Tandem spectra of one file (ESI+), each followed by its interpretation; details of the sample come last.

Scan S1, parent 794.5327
184.072: I = 133 / 529.482: I = 17 "C32H65O5+" / 611.464: I = 118 / 653.474: I = 34 / 668.442: I = 17 / 711.534: I = 13 / 712.545: I = 96 / 735.460: I = 262 "C39H69NaO9P+" / 787.524: I = 11 / 794.533: I = 1000 "precursor"
C42H78NNaO9P+; most likely C42H78NO9P as [M+Na]+. No structure assigned. Class: Glycerophospholipids. (p = 0.90). Elutes at 337 s.

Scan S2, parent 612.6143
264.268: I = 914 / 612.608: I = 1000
Candidate ion formulas, none certain: C39H82NOS+ 0.11. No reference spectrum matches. Elutes at 510 s.

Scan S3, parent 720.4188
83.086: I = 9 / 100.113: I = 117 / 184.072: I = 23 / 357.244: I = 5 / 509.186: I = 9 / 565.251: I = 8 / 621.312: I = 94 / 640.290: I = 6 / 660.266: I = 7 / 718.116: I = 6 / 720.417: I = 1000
By mass alone: 100.113 C6H14N+, 83.086 C6H11+. Candidate ion formulas, none certain: C35H62NO14+ 0.18. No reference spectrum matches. Elutes at 285 s.

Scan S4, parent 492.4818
102.128: I = 34 "C6H16N+" / 224.238: I = 34 / 236.236: I = 441 "C16H30N+" / 251.046: I = 20 / 252.268: I = 42 "C17H34N+" / 254.252: I = 58 / 264.268: I = 307 "C18H34N+" / 282.279: I = 41 "C18H36NO+" / 307.112: I = 59 / 363.170: I = 92 / 419.236: I = 85 / 474.466: I = 112 "C32H60NO+" / 475.295: I = 106 / 492.477: I = 1000 "precursor"
Likely the lipid Cer 32:1;O2 (C32H63NO3, [M+H-H2O]+). (p = 0.72). Elutes at 312 s.

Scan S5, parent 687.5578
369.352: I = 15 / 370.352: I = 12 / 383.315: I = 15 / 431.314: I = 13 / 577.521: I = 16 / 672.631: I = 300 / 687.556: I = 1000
Tentative composition C41H76NaO6+. This ion alone may not settle the call. Elutes at 534 s.

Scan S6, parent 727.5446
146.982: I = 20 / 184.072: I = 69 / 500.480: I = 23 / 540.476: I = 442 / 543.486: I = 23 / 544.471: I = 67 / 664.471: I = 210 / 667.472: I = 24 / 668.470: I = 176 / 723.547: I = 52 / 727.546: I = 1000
Neutral losses: C3H9N to 668.470. Candidate ion formulas, none certain: C38H76N2NaO9+ 0.18. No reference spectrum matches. Elutes at 319 s.

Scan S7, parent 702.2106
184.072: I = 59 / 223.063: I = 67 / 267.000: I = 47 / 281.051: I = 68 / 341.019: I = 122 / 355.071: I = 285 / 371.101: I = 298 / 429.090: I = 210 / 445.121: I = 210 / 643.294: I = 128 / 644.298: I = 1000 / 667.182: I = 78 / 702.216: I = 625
Reads as siloxane background ion. (p = 0.95). Elutes at 290 s.

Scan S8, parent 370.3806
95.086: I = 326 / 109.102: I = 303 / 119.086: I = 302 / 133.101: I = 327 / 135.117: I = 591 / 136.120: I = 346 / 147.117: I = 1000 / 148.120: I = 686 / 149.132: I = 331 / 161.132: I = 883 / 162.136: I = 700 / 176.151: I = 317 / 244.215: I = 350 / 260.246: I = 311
By mass alone: 161.132 C12H17+, 149.132 C11H17+, 147.117 C11H15+, 135.117 C10H15+, 133.101 C10H13+, 119.086 C9H11+, 109.102 C8H13+, 95.086 C7H11+. Formula: undetermined. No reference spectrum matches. Elutes at 553 s.

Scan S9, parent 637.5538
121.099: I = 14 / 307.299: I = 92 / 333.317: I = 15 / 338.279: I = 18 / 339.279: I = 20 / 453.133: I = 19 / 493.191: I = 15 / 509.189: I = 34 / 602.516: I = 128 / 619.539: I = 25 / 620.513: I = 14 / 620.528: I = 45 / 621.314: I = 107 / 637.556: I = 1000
Neutral losses: H2O to 619.539, H2O + NH3 to 602.516. Formula: undetermined. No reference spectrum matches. Elutes at 441 s.

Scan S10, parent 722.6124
282.279: I = 131 "C18H36NO+" / 319.227: I = 64 "C20H31O3+" / 369.352: I = 681 "C27H45+" / 687.578: I = 58 / 704.597: I = 60 "C47H78NO3+" / 705.505: I = 36 / 722.609: I = 1000 "precursor"
Likely the lipid CE 20:4;O2 (C47H76O4, [M+NH4]+). (p = 0.90). Elutes at 514 s.

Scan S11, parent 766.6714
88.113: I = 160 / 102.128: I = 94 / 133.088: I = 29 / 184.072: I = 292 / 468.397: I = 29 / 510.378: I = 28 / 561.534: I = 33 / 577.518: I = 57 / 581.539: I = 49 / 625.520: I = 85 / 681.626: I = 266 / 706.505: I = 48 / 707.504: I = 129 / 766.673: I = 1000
By mass alone: 102.128 C6H16N+, 88.113 C5H14N+. Formula: undetermined. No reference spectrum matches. Elutes at 560 s.

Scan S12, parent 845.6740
184.073: I = 1000 "C5H15NO4P+" / 639.270: I = 96 / 742.547: I = 151 "C42H79O8P+•" / 774.599: I = 115 "C43H85NO8P+" / 786.544: I = 206 / 786.584: I = 73 / 786.625: I = 101 / 787.564: I = 173 / 787.606: I = 70 / 787.671: I = 197 / 789.617: I = 70 / 801.684: I = 92 "C46H94N2O6P+" / 816.117: I = 69 / 827.706: I = 88
C47H94N2O8P+; most likely C47H90NO8P as [M+NH4]+. No structure assigned. (p = 0.80). Elutes at 488 s.

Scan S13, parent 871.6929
86.097: I = 48 / 184.073: I = 40 "C5H15NO4P+" / 198.088: I = 31 "C6H17NO4P+" / 688.560: I = 18 "C39H79NO6P+" / 752.584: I = 9 / 800.617: I = 85 "C45H87NO8P+" / 809.645: I = 15 "C48H90O7P+" / 811.648: I = 27 "C47H90NO7P+•" / 812.565: I = 69 / 813.622: I = 15 / 813.683: I = 166 "C47H94N2O6P+" / 868.857: I = 8 / 871.688: I = 1000 "precursor"
C49H96N2O8P+; most likely C49H92NO8P as [M+NH4]+. No structure assigned. (p = 0.86). Elutes at 470 s.

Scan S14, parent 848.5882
184.073: I = 282 "C5H15NO4P+" / 665.508: I = 36 / 789.501: I = 48 "C45H74O9P+" / 830.573: I = 857 "C48H81NO8P+" / 848.581: I = 1000 "precursor"
Likely the lipid PC 40:7;O (C48H82NO9P, [M+H]+). (p = 0.85). Elutes at 282 s.

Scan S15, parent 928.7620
491.374: I = 21 "C30H51O5+" / 531.406: I = 23 "C33H55O5+" / 599.504: I = 50 "C39H67O4+" / 601.519: I = 24 "C39H69O4+" / 611.467: I = 31 "C39H63O5+" / 613.483: I = 85 "C39H65O5+" / 615.496: I = 16 "C39H67O5+" / 666.619: I = 11 "C45H80NO2+" / 769.602: I = 27 / 771.617: I = 14 / 793.634: I = 19 / 875.716: I = 49 "C57H95O6+" / 893.725: I = 129 "C57H97O7+" / 928.755: I = 1000 "precursor"
Tentative composition C57H102NO8+. Elutes at 501 s.

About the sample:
Run type: pooled QC
Project: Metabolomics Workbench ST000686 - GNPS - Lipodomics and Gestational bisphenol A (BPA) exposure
